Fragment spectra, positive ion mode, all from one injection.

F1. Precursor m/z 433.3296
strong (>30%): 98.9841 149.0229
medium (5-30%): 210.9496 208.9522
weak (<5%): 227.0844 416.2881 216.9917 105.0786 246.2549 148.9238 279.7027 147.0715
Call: Tentative composition C27H45O4+. Some main peaks are unassigned, so the spectrum may be mixed. It comes off at 42.4 min.

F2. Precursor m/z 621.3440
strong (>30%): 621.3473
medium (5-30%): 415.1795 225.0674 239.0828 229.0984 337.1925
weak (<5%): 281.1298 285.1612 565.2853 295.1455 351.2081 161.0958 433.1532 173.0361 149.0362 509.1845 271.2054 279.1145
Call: Tentative formulas, best first: C34H55O6P2+ (93% of fragment height). If right, neutral C34H54O6P2, [M+H]+. If C34H55O6P2+: main product ions: 565.2853 C30H47O6P2+, 415.1795 C20H33O5P2+, 351.2081 C20H32O3P+, 337.1925 C19H30O3P+, 295.1455 C16H24O3P+, 285.1612 C15H26O3P+, 281.1298 C15H22O3P+, 239.0828 C12H16O3P+, 229.0984 C11H18O3P+, 225.0674 C11H14O3P+, 173.0361 C7H10O3P+, 161.0958 C11H13O+. It comes off at 42.4 min.

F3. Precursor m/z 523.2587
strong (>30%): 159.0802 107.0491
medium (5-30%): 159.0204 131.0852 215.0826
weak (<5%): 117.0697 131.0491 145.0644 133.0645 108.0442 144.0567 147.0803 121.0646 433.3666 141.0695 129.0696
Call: Low-mass fragments fit 131.0852 C10H11+, 107.0491 C7H7O+. It comes off at 42.5 min.

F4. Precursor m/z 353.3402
strong (>30%): 285.2781 [C18H37O2+ (loss of C5H8)]
medium (5-30%): 128.9536 95.0853 [C7H11+] 109.1011 [C8H13+] 123.1166 [C9H15+] 97.1012 [C7H13+] 137.1318 [C10H17+] 149.1310 151.1475 [C11H19+]
weak (<5%): 121.1001 165.0297 265.1398 320.0670 103.0748 125.0970 124.9780 328.2863
Call: Ion C23H45O2+, likely [M+H]+ of C23H44O2; structure open. It comes off at 42.5 min.

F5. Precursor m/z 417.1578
strong (>30%): 417.1582 [C19H31O6P2+ precursor]
medium (5-30%): 229.0020 [C5H11O6P2+ (loss of C14H20)] 147.1165 [C11H15+] 361.0954 [C15H23O6P2+ (loss of C4H8)] 223.0511 [C11H12O3P+ (loss of C8H19O3P)] 215.1425 [C15H19O+] 305.0332 [C11H15O6P2+ (loss of C8H16)] 279.1138 [C15H20O3P+ (loss of C4H11O3P)]
weak (<5%): 189.1631 [C14H21+] 161.1321 [C12H17+] 165.0309 159.0803 [C11H11O+] 91.0542 [C7H7+] 271.2054 147.0198 [C5H8O3P+] 133.1009 [C10H13+] 241.0617 215.0829 159.0202 117.0097 353.1847 210.9910 187.1107
Call: [M+H]+ of C19H30O6P2; a weak lead is CC(C)(C)c1ccc(OP2OCC3(COP(O)OC3)CO2)c(C(C)(C)C)c1 or something close to it. It comes off at 42.7 min.
Candidates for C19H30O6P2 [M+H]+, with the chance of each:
  CC(C)(C)c1ccc(OP2OCC3(COP(O)OC3)CO2)c(C(C)(C)C)c1, p=0.35
  something else, p=0.65

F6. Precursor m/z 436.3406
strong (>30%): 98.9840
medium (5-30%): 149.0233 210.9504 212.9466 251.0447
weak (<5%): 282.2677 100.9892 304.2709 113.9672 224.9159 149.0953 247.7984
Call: Tentative composition C26H46NO4+. Some main peaks are unassigned, so the spectrum may be mixed. It comes off at 42.8 min.

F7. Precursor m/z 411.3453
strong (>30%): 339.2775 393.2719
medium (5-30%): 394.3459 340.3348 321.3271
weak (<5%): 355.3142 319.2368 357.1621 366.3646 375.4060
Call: Tentative composition C25H47O4+. This scan alone may not settle the call. Some main peaks are unassigned, so the spectrum may be mixed. It comes off at 42.9 min.

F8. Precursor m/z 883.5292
strong (>30%): 623.4912
medium (5-30%): 698.5930 367.2673 [C18H39O7+] 313.3098 [C20H41O2+] 641.6082
weak (<5%): 311.2705 293.2342 865.3843 796.5658 624.7024
Call: Probably PI 38:6, C47H79O13P, as [M+H]+. This scan alone may not settle the call. It comes off at 43.2 min.

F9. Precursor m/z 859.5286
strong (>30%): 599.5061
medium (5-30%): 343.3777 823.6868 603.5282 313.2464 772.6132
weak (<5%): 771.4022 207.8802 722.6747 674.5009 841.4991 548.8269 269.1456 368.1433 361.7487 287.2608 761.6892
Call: Tentative composition C45H80O13P+. It comes off at 44.1 min.

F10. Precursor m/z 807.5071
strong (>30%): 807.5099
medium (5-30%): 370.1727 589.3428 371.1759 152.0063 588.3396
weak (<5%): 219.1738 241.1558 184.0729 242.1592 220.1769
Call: Tentative composition C48H69N3NaO6+. The selected precursor is its M+1 isotope peak. It comes off at 44.1 min.

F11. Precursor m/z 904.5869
strong (>30%): 286.9785 [C6H8O11P+] 599.5439
medium (5-30%): 287.9303
weak (<5%): 719.4395 600.2949 647.4308 859.6793 640.5720 648.2268 742.5166 662.2493 676.4706 375.1865 767.7568
Call: A weak lead: PI 38:4, C47H83O13P, [M+NH4]+. It comes off at 44.3 min.

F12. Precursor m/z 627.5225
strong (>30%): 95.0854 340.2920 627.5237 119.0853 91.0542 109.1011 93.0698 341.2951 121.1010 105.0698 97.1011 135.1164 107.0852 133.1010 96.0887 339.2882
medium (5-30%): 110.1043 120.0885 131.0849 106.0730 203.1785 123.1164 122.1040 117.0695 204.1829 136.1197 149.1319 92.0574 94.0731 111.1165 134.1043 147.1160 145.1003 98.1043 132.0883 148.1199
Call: Low-mass fragments fit 149.1319 C11H17+, 147.1160 C11H15+, 145.1003 C11H13+, 135.1164 C10H15+, 133.1010 C10H13+, 131.0849 C10H11+, 123.1164 C9H15+, 121.1010 C9H13+, 119.0853 C9H11+, 117.0695 C9H9+, 111.1165 C8H15+, 109.1011 C8H13+, 107.0852 C8H11+, 105.0698 C8H9+, 97.1011 C7H13+, 95.0854 C7H11+, 93.0698 C7H9+, 91.0542 C7H7+. Commonly read as 91.0542 (benzyl or tropylium), though other structures fit. It comes off at 45.1 min.

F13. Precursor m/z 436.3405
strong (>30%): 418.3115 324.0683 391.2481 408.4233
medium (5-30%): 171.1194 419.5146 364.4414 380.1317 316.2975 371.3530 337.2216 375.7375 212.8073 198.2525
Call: Tentative composition C26H46NO4+. It comes off at 45.2 min.

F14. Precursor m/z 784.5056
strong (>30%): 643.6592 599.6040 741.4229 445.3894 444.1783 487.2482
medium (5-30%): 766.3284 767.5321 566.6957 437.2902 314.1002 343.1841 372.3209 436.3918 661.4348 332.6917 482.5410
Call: Tentative composition C42H75NO10P+. This scan alone may not settle the call. It comes off at 45.2 min.

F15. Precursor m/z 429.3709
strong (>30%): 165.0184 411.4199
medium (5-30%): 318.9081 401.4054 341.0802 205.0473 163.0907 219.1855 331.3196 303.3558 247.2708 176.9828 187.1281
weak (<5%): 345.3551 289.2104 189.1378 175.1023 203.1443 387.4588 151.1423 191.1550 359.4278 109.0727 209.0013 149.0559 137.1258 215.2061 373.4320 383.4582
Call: Ion formula C29H49O2+; adduct and structure open. This scan alone may not settle the call. Some main peaks are unassigned, so the spectrum may be mixed. It comes off at 45.7 min.

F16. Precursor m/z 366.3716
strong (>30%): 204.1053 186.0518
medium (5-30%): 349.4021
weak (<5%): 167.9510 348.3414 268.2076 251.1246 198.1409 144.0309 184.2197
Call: Ion formula C24H48NO+; adduct and structure open. This scan alone may not settle the call. Some main peaks are unassigned, so the spectrum may be mixed. It comes off at 45.8 min.

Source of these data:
Species: Mus musculus
Acquired on: LTQ Orbitrap Velos
Sample: material: brain cortex; treatment: mock (PBS); extract: MPLEx chloroform/methanol, lipid phase; time: 1 days; method: LC-MS/MS lipidomics, positive mode, C18 150 mm; strain: C57BL/6J
Project: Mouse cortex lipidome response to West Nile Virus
